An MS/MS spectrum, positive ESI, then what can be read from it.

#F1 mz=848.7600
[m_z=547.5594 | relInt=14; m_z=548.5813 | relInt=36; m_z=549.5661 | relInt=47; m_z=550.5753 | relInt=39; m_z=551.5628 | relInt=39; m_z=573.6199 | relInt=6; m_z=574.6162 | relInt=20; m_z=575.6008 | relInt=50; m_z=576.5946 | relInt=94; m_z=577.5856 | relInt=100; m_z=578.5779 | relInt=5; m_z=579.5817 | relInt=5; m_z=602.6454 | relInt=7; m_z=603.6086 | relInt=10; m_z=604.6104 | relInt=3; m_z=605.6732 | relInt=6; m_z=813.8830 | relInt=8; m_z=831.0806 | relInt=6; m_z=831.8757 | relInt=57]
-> Ion formula probably C53H100NO6+. The selected precursor is its M+2 isotope peak. RT 27.4 min.

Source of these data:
Organism: Homo sapiens
Instrument: LTQ Orbitrap Velos
Method: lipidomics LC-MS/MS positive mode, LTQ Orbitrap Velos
Material: hepatocarcinoma cell line cells
Treatment: mock infection (no virus)
Extract: chloroform/methanol lipid phase (MPLEx)
Time: 24 h
Project: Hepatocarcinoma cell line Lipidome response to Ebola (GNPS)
